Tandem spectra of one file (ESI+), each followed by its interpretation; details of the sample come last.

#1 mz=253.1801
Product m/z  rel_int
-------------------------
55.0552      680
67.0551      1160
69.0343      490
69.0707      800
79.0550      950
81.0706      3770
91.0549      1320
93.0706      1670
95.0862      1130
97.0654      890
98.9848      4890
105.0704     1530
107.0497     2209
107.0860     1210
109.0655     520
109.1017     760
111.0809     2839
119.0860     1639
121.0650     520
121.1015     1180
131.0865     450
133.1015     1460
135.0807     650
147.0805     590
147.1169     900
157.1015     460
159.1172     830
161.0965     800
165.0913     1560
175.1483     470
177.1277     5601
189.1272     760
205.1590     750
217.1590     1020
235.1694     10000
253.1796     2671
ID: C15H25O3+; most likely C15H24O3 as [M+H]+. No structure assigned. (p = 0.75). CE 27.5.
Fragment ions: 55.0552 C4H7+; 67.0551 C5H7+; 69.0343 C4H5O+; 69.0707 C5H9+; 79.0550 C6H7+; 81.0706 C6H9+; 91.0549 C7H7+; 93.0706 C7H9+; 95.0862 C7H11+; 97.0654 C6H9O+; 105.0704 C8H9+; 107.0497 C7H7O+; 107.0860 C8H11+; 109.0655 C7H9O+; 109.1017 C8H13+; 111.0809 C7H11O+; 119.0860 C9H11+; 121.0650 C8H9O+; 121.1015 C9H13+; 131.0865 C10H11+; 133.1015 C10H13+; 135.0807 C9H11O+; 147.1169 C11H15+; 157.1015 C12H13+ loss of C3H12O3; 159.1172 C12H15+ loss of C3H10O3; 165.0913 C10H13O2+ loss of C5H12O; 175.1483 C13H19+ loss of C2H6O3; 177.1277 C12H17O+ loss of C3H8O2; 189.1272 C13H17O+ loss of C2H8O2; 205.1590 C14H21O+ loss of CH4O2; 217.1590 C15H21O+ loss of 2 H2O; 235.1694 C15H23O2+ loss of H2O; 253.1796 C15H25O3+ (precursor)

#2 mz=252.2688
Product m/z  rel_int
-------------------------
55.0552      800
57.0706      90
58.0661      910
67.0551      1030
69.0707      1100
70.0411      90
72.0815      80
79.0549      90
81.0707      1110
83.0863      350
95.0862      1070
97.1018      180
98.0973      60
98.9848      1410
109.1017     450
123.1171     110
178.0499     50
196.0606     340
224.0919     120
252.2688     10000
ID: The ion is C17H34N+. (p = 1.00). CE 27.5.
Candidates for C17H33N [M+H]+, with the chance of each: 0.10 N-ethylpentadeca-4,14-dien-1-amine, C=CCCCCCCCCC=CCCCNCC; 0.07 2-methyl-6-[(E)-undec-2-enyl]piperidine, CCCCCCCCC=CCC1CCCC(C)N1; 0.03 C=CCCCCCCCCC=CCCCN(C)C (in silico); 0.80 other
Fragment ions: 55.0552 C4H7+; 57.0706 C4H9+; 58.0661 C3H8N+; 67.0551 C5H7+; 69.0707 C5H9+; 72.0815 C4H10N+; 79.0549 C6H7+; 81.0707 C6H9+; 83.0863 C6H11+; 95.0862 C7H11+; 97.1018 C7H13+; 98.0973 C6H12N+; 109.1017 C8H13+; 123.1171 C9H15+; 252.2688 C17H34N+ (precursor)

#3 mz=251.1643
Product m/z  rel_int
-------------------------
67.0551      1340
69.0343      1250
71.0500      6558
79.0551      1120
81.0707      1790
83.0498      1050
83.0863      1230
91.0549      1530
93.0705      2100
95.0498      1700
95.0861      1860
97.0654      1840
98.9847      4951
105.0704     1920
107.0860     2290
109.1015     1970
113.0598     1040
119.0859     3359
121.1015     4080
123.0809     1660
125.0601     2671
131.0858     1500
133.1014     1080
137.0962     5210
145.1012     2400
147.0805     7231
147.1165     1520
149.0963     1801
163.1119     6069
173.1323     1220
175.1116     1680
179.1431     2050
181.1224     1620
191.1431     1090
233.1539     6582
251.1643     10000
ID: C15H23O3+; most likely C15H22O3 as [M+H]+. No structure assigned. (p = 0.80). CE 27.5.
Fragment ions: 67.0551 C5H7+; 69.0343 C4H5O+; 71.0500 C4H7O+; 79.0551 C6H7+; 81.0707 C6H9+; 83.0498 C5H7O+; 83.0863 C6H11+; 91.0549 C7H7+; 93.0705 C7H9+; 95.0498 C6H7O+; 95.0861 C7H11+; 97.0654 C6H9O+; 105.0704 C8H9+; 107.0860 C8H11+; 109.1015 C8H13+; 113.0598 C6H9O2+; 119.0859 C9H11+; 121.1015 C9H13+; 123.0809 C8H11O+; 125.0601 C7H9O2+; 131.0858 C10H11+; 133.1014 C10H13+; 137.0962 C9H13O+; 145.1012 C11H13+; 147.0805 C10H11O+; 147.1165 C11H15+; 149.0963 C10H13O+; 163.1119 C11H15O+ loss of C4H8O2; 173.1323 C13H17+ loss of C2H6O3; 175.1116 C12H15O+ loss of C3H8O2; 179.1431 C12H19O+ loss of C3H4O2; 181.1224 C11H17O2+ loss of C4H6O; 191.1431 C13H19O+ loss of C2H4O2; 233.1539 C15H21O2+ loss of H2O; 251.1643 C15H23O3+ (precursor)

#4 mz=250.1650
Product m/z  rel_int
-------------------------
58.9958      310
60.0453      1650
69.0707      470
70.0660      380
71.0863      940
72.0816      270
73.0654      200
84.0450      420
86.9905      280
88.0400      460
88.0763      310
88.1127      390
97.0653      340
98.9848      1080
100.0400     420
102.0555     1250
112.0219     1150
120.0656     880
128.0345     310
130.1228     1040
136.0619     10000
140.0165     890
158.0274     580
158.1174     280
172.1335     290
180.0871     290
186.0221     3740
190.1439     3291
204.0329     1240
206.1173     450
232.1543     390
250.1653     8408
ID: Best ion formula, uncertain: C11H24NO5+. CE 27.5.

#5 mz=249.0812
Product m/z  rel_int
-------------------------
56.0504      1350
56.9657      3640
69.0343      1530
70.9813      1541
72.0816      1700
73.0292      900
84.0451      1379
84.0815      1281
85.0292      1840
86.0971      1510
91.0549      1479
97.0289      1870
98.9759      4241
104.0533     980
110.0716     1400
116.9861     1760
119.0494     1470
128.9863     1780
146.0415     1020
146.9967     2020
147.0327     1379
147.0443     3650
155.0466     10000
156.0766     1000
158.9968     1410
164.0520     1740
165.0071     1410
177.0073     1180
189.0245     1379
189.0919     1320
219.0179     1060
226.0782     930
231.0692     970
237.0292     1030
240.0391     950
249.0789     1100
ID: Low-mass fragments fit 110.0716 C5H8N3+, 97.0289 C5H5O2+, 91.0549 C7H7+, 85.0292 C4H5O2+, 84.0815 C5H10N+, 84.0451 C4H6NO+. Formula: undetermined. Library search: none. CE 27.5.

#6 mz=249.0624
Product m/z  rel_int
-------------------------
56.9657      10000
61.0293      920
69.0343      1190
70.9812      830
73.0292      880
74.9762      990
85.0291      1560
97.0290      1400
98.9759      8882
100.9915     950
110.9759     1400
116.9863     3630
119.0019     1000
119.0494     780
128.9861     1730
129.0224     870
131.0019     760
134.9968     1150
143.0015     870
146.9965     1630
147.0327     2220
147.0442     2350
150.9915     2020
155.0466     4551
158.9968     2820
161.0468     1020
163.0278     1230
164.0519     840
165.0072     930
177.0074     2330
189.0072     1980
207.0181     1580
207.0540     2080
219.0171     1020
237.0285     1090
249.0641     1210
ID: Likely calcium adduct ion: CaC6H18O6Na+. (p = 0.53). CE 27.5.

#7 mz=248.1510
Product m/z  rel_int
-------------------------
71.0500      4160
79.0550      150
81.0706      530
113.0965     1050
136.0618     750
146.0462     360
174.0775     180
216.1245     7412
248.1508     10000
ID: C12H18N5O+; most likely C12H17N5O as [M+H]+. No structure assigned. Likely class: Imidazopyrimidines. (p = 0.76). CE 27.5.
Candidates for C12H17N5O [M+H]+, with the chance of each: 0.13 N-(3-methoxycyclohexyl)-7H-purin-6-amine, COC1CCCC(Nc2ncnc3nc[nH]c23)C1; 0.08 N-(3-methoxy-2,2-dimethylcyclobutyl)-7H-purin-6-amine, COC1CC(Nc2ncnc3nc[nH]c23)C1(C)C; 0.79 other
Fragment ions: 71.0500 C4H7O+; 81.0706 C6H9+; 113.0965 C7H13O+; 136.0618 C5H6N5+; 146.0462 C6H4N5+; 216.1245 C11H14N5+ loss of CH4O; 248.1508 C12H18N5O+ (precursor)

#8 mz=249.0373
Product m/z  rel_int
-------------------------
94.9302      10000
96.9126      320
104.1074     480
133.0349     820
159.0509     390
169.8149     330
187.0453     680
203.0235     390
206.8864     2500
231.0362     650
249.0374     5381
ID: Reads as inorganic or metal-containing ion. (p = 0.80). CE 27.5.

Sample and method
Organism listed for the study: Solanum nigrum
MS platform: Q Exactive
Study: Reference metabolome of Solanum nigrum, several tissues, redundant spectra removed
